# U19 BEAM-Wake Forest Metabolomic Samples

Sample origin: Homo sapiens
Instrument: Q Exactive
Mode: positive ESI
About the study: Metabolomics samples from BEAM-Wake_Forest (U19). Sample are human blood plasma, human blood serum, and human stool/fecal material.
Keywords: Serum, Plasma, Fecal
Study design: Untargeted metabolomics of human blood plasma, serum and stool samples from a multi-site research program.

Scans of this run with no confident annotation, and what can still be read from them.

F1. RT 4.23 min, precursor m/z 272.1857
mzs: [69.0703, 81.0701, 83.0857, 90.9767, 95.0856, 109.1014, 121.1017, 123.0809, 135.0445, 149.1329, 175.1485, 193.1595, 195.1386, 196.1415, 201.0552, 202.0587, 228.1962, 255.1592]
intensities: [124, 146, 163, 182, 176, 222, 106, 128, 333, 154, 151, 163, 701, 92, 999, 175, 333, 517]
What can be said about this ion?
Best ion formula, uncertain: C14H26NO4+. Confidence 0.80.
Assigned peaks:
  69.0703: C5H9+
  81.0701: C6H9+
  83.0857: C6H11+
  95.0856: C7H11+
  109.1014: C8H13+
  121.1017: C9H13+
  123.0809: C8H11O+
  135.0445: C8H7O2+
  149.1329: C11H17+
  175.1485: C13H19+
  193.1595: C13H21O+
  195.1386: C12H19O2+
  228.1962: C13H26NO2+
  255.1592: C14H23O4+

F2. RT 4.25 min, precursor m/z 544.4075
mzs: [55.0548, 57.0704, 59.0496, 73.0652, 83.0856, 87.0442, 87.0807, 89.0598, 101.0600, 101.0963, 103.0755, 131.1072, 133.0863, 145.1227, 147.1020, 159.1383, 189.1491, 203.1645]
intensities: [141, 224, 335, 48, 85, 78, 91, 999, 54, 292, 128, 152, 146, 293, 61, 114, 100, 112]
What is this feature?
Best ion formula, uncertain: C26H58NO10+. The call may need more than this one scan. Confidence 0.55.
Assigned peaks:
  55.0548: C4H7+
  57.0704: C4H9+
  59.0496: C3H7O+
  73.0652: C4H9O+
  83.0856: C6H11+
  87.0442: C4H7O2+
  87.0807: C5H11O+
  89.0598: C4H9O2+
  101.0600: C5H9O2+
  101.0963: C6H13O+
  103.0755: C5H11O2+
  131.1072: C7H15O2+
  133.0863: C6H13O3+
  145.1227: C8H17O2+
  147.1020: C7H15O3+
  159.1383: C9H19O2+
  189.1491: C10H21O3+
  203.1645: C11H23O3+

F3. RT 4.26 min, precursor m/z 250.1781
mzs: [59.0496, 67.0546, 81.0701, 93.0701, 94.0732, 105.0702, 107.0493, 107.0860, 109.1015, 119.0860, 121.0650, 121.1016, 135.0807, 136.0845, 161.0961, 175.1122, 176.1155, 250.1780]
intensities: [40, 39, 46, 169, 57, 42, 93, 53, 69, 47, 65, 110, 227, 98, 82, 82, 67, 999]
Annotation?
[M+Na]+ of C13H25NO2; a weak lead is 13-aminotridec-8-enoic acid, NCCCCC=CCCCCCCC(=O)O or something close to it. Class: Fatty Acyls. Another ion of the same compound would help confirm this. Confidence 0.57.
Assigned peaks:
  59.0496: C3H7O+
  67.0546: C5H7+
  81.0701: C6H9+
  93.0701: C7H9+
  105.0702: C8H9+
  107.0493: C7H7O+
  107.0860: C8H11+
  109.1015: C8H13+
  119.0860: C9H11+
  121.0650: C8H9O+
  121.1016: C9H13+
  135.0807: C9H11O+
  250.1780: precursor

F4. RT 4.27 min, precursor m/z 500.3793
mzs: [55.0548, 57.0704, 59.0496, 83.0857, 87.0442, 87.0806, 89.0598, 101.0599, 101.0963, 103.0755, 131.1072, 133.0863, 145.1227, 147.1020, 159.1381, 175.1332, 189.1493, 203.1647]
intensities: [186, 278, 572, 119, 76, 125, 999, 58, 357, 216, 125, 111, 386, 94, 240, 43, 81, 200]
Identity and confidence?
[M+NH4]+ of C24H50O9; a weak lead is CCCCOCCOCCOCCOCCOCCOCCOCCOCCOCCCC or something close to it. Class: Organooxygen compounds. Confidence 0.51.
Assigned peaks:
  55.0548: C4H7+
  57.0704: C4H9+
  59.0496: C3H7O+
  83.0857: C6H11+
  87.0442: C4H7O2+
  87.0806: C5H11O+
  89.0598: C4H9O2+
  101.0599: C5H9O2+
  101.0963: C6H13O+
  103.0755: C5H11O2+
  131.1072: C7H15O2+
  133.0863: C6H13O3+
  145.1227: C8H17O2+
  147.1020: C7H15O3+
  159.1381: C9H19O2+
  175.1332: C9H19O3+
  189.1493: C10H21O3+
  203.1647: C11H23O3+
Ranked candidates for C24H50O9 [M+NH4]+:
  CCCCOCCOCCOCCOCCOCCOCCOCCOCCOCCCC: 0.28
  CCCCOCCOCCOCC(C)OCC(C)OCC(C)OCC(C)OCCOCCO (in silico): 0.03
  other: 0.69

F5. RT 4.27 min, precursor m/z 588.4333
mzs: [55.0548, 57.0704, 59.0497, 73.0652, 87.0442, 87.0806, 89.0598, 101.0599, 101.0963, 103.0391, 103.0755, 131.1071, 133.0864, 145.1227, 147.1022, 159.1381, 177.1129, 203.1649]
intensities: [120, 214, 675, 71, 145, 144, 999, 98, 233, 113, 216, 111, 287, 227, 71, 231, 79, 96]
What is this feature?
Ion C28H62NO11+, likely [M+NH4]+ of C28H58O11; structure open. Class: Organooxygen compounds. Confidence 0.81.
Assigned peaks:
  55.0548: C4H7+
  57.0704: C4H9+
  59.0497: C3H7O+
  73.0652: C4H9O+
  87.0442: C4H7O2+
  87.0806: C5H11O+
  89.0598: C4H9O2+
  101.0599: C5H9O2+
  101.0963: C6H13O+
  103.0391: C4H7O3+
  103.0755: C5H11O2+
  131.1071: C7H15O2+
  133.0864: C6H13O3+
  145.1227: C8H17O2+
  147.1022: C7H15O3+
  159.1381: C9H19O2+
  177.1129: C8H17O4+
  203.1649: C11H23O3+
Ranked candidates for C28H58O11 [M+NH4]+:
  CCCCOCCOCCOCCOCCOCCOCCOCCOCCOCCOCCOCCCC: 0.22
  other: 0.78

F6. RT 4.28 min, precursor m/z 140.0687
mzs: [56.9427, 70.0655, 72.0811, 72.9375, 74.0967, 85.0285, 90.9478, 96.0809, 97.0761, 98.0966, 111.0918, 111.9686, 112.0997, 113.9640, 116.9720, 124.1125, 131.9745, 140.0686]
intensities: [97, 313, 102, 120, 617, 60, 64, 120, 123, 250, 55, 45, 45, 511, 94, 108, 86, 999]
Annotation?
Fragments with one fitting formula: 72.0811 C4H10N+, 70.0655 C4H8N+. Possible markers: 70.0655 (proline immonium). No confident formula. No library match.

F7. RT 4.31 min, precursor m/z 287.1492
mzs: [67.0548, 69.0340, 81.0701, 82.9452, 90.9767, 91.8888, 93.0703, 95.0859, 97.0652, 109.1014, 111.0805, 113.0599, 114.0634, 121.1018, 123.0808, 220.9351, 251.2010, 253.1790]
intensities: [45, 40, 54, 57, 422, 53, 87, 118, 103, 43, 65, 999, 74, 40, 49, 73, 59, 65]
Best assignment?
[M+H]+ of C14H22O6; best candidate, uncertain: C=C(C)C(=O)OCCOCCOCCOC(=O)C(=C)C. Confidence 0.69.
Assigned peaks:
  67.0548: C5H7+
  69.0340: C4H5O+
  81.0701: C6H9+
  93.0703: C7H9+
  95.0859: C7H11+
  97.0652: C6H9O+
  109.1014: C8H13+
  111.0805: C7H11O+
  113.0599: C6H9O2+
  123.0808: C8H11O+
Ranked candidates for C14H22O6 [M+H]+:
  C=C(C)C(=O)OCCOCCOCCOC(=O)C(=C)C: 0.69
  other: 0.31

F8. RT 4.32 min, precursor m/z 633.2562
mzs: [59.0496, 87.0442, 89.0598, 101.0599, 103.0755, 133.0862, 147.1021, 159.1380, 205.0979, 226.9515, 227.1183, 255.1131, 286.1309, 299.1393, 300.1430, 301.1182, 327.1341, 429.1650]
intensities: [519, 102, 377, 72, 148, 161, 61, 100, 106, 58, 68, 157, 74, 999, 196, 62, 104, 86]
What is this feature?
Best ion formula, uncertain: C33H37N4O9+. The call may need more than this one scan. Confidence 0.76.
Assigned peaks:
  59.0496: C3H7O+
  87.0442: C4H7O2+
  101.0599: C5H9O2+
  103.0755: C5H11O2+
  147.1021: C7H15O3+
  159.1380: C9H19O2+
  205.0979: C11H13N2O2+
  227.1183: C14H15N2O+
  255.1131: C15H15N2O2+
  299.1393: C17H19N2O3+
  301.1182: C16H17N2O4+
  327.1341: C18H19N2O4+

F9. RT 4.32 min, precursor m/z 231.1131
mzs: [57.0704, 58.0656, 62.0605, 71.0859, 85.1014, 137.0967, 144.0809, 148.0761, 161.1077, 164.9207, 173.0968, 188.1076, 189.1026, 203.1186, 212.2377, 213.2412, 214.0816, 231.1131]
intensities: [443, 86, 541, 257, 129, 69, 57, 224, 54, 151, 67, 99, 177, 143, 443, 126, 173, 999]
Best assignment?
Ion C13H15N2O2+, likely [M+H]+ of C13H14N2O2; structure open. Confidence 0.74.
Assigned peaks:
  57.0704: C4H9+
  58.0656: C3H8N+
  62.0605: C2H8NO+
  71.0859: C5H11+
  137.0967: C9H13O+
  144.0809: C10H10N+
  148.0761: C9H10NO+
  161.1077: C10H13N2+
  173.0968: C12H13O+
  188.1076: C12H14NO+
  189.1026: C11H13N2O+
  203.1186: C12H15N2O+
  231.1131: precursor

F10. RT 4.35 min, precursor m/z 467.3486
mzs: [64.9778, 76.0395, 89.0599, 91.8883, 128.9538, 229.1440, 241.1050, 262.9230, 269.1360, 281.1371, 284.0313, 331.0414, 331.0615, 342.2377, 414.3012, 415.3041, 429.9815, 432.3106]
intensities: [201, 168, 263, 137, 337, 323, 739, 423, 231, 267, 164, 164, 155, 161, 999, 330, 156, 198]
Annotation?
[M+NH4]+ of C26H43NO5; a weak lead is glycodeoxycholic acid, CC(CCC(=O)NCC(=O)O)C1CCC2C3CCC4CC(O)CCC4(C)C3CC(O)C12C or something close to it.

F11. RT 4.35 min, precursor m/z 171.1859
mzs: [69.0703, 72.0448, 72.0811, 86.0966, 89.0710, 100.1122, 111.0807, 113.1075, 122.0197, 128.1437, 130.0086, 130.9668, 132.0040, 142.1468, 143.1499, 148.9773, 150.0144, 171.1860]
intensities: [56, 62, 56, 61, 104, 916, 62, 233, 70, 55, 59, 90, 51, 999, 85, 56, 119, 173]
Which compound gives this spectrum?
Ion C10H23N2+, likely [M+H]+ of C10H22N2; structure open. Confidence 0.87.
Assigned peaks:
  69.0703: C5H9+
  72.0811: C4H10N+
  86.0966: C5H12N+
  100.1122: C6H14N+
  113.1075: C6H13N2+
  128.1437: C8H18N+
  171.1860: precursor
Ranked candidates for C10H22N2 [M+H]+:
  N,N,N',N'-tetraethylethene-1,2-diamine, CCN(C=CN(CC)CC)CC: 0.17
  other: 0.83

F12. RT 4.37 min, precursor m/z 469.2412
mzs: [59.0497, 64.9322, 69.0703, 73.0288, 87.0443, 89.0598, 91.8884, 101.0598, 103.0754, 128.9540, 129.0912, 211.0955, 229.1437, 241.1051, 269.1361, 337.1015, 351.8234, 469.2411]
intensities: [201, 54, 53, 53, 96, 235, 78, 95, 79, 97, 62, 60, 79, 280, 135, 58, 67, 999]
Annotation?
Ion C22H38NaO9+, likely [M+Na]+ of C22H38O9; structure open. A better scan would help confirm this. Confidence 0.91.
Assigned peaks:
  59.0497: C3H7O+
  69.0703: C5H9+
  73.0288: C3H5O2+
  87.0443: C4H7O2+
  89.0598: C4H9O2+
  101.0598: C5H9O2+
  103.0754: C5H11O2+
  129.0912: C7H13O2+
  229.1437: C12H21O4+
  241.1051: C10H18NaO5+
  269.1361: C12H22NaO5+
  469.2411: precursor

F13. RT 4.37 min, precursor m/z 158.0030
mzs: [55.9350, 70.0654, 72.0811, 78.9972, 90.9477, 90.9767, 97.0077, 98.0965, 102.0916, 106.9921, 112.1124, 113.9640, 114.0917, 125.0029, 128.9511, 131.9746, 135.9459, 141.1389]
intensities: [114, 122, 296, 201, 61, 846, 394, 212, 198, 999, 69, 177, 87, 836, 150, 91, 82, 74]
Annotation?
No confident formula. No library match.

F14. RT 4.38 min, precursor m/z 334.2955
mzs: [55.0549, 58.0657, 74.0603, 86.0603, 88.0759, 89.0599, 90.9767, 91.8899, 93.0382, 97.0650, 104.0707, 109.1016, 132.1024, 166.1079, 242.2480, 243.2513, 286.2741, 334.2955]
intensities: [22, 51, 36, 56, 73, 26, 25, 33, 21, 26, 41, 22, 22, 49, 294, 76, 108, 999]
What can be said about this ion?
Ion C18H40NO4+, likely [M]+ of C18H40NO4; structure open. Confidence 0.78.
Assigned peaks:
  55.0549: C4H7+
  58.0657: C3H8N+
  74.0603: C3H8NO+
  86.0603: C4H8NO+
  88.0759: C4H10NO+
  97.0650: C6H9O+
  104.0707: C4H10NO2+
  109.1016: C8H13+
  132.1024: C6H14NO2+
  166.1079: C6H16NO4+
  242.2480: C15H32NO+
  286.2741: C17H36NO2+
  334.2955: precursor
Ranked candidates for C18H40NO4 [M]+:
  CCCCCCCCCCCC[N+](CO)(CCO)CC(O)CO (in silico): 0.14
  other: 0.86

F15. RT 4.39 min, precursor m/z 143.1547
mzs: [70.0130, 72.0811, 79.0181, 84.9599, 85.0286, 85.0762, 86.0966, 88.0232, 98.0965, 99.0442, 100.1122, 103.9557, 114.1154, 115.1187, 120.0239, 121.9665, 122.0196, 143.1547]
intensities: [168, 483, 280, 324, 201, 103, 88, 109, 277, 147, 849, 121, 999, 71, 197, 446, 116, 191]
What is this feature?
Ion C8H19N2+, likely [M+H]+ of C8H18N2; structure open. Confidence 0.83.
Assigned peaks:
  72.0811: C4H10N+
  85.0762: C4H9N2+
  86.0966: C5H12N+
  98.0965: C6H12N+
  100.1122: C6H14N+
  143.1547: precursor

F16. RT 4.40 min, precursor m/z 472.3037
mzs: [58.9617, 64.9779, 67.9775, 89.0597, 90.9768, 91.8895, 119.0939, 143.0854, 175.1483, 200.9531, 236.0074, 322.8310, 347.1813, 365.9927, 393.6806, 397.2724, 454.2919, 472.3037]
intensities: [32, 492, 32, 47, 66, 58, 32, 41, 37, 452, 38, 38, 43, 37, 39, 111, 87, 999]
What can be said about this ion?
The ion is C26H43NNaO5+.

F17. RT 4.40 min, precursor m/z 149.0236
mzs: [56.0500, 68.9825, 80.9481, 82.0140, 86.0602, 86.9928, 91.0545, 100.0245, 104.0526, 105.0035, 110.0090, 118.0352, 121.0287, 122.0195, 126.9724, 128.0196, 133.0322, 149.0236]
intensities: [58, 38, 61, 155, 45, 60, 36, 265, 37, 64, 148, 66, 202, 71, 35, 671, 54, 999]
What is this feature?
The ion is C8H5O3+. A better scan would help confirm this. Some main peaks are unassigned, so the spectrum may be mixed.

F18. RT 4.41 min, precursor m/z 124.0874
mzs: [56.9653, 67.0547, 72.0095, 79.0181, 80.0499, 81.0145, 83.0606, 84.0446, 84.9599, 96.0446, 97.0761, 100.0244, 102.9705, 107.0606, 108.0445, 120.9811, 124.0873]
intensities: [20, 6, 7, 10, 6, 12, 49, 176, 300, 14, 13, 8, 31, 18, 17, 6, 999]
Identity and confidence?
Best ion formula, uncertain: C6H10N3+. The call may need more than this one scan.

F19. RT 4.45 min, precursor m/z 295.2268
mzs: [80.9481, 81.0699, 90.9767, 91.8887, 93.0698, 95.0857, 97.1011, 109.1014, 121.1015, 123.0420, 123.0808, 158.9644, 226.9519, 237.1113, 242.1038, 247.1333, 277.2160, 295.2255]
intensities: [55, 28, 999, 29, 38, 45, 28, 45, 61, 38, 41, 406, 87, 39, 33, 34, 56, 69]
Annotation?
Ion C18H31O3+, likely [M+H]+ of C18H30O3; structure open. Some main peaks are unassigned, so the spectrum may be mixed.

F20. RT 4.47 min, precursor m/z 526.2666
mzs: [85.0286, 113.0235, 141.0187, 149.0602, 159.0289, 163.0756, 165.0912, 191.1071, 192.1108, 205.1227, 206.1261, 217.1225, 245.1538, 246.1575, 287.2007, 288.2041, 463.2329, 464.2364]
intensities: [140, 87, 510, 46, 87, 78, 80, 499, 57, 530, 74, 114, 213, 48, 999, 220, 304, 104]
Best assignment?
Ion C26H40NO10+, likely [M+NH4]+ of C26H36O10; structure open. Confidence 0.88.
Assigned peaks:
  85.0286: C4H5O2+
  113.0235: C5H5O3+
  141.0187: C6H5O4+
  149.0602: C9H9O2+
  159.0289: C6H7O5+
  163.0756: C10H11O2+
  165.0912: C10H13O2+
  191.1071: C12H15O2+
  205.1227: C13H17O2+
  217.1225: C14H17O2+
  245.1538: C16H21O2+
  287.2007: C19H27O2+
  463.2329: C25H35O8+

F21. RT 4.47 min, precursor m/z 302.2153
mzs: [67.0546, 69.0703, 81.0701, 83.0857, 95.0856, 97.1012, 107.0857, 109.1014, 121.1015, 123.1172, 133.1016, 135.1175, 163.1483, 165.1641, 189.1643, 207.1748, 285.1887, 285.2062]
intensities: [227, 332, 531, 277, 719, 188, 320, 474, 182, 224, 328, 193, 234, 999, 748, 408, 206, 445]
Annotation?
Best ion formula, uncertain: C16H32NO2S+. Confidence 0.81.
Assigned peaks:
  67.0546: C5H7+
  69.0703: C5H9+
  81.0701: C6H9+
  83.0857: C6H11+
  95.0856: C7H11+
  97.1012: C7H13+
  107.0857: C8H11+
  109.1014: C8H13+
  121.1015: C9H13+
  123.1172: C9H15+
  133.1016: C10H13+
  135.1175: C10H15+
  163.1483: C12H19+
  165.1641: C12H21+
  189.1643: C14H21+
  207.1748: C14H23O+
  285.1887: C16H29O2S+

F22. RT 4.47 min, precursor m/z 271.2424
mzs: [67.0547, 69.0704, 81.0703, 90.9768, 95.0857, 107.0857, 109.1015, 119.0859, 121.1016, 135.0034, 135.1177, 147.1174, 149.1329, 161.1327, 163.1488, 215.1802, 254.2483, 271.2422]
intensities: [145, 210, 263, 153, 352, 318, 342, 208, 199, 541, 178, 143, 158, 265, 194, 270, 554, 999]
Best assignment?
The ion is C20H31+. Confidence 1.00.
Assigned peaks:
  67.0547: C5H7+
  69.0704: C5H9+
  81.0703: C6H9+
  95.0857: C7H11+
  107.0857: C8H11+
  109.1015: C8H13+
  119.0859: C9H11+
  121.1016: C9H13+
  135.1177: C10H15+
  147.1174: C11H15+
  149.1329: C11H17+
  161.1327: C12H17+
  163.1488: C12H19+
  215.1802: C16H23+
  271.2422: precursor

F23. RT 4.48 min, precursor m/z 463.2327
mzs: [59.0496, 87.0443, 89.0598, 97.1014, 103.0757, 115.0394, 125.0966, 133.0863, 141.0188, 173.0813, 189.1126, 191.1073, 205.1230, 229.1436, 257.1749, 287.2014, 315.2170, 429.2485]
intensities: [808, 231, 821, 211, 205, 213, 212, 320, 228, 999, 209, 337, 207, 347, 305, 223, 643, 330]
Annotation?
The ion is C25H35O8+. A better scan would help confirm this. Confidence 0.96.
Assigned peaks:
  59.0496: C3H7O+
  87.0443: C4H7O2+
  89.0598: C4H9O2+
  97.1014: C7H13+
  103.0757: C5H11O2+
  115.0394: C5H7O3+
  125.0966: C8H13O+
  133.0863: C6H13O3+
  141.0188: C6H5O4+
  173.0813: C8H13O4+
  189.1126: C9H17O4+
  191.1073: C12H15O2+
  205.1230: C13H17O2+
  229.1436: C12H21O4+
  257.1749: C14H25O4+
  287.2014: C19H27O2+
  315.2170: C17H31O5+

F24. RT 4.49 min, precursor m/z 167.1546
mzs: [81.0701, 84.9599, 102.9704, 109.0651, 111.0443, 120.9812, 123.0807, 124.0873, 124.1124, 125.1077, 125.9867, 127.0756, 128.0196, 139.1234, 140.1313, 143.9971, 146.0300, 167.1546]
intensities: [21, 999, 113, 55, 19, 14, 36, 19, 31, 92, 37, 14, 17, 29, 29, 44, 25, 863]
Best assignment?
Best ion formula, uncertain: C10H19N2+. The call may need more than this one scan. Some main peaks are unassigned, so the spectrum may be mixed.

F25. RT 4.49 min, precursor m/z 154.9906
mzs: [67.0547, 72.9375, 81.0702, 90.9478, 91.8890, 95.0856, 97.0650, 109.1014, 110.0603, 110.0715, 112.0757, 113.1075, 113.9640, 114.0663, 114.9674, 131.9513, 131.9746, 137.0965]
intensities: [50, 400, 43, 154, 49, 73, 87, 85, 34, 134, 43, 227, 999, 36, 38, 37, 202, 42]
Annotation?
Probably not a sample metabolite as such: iron adduct ion, FeC4H7N2O+. Confidence 0.94.
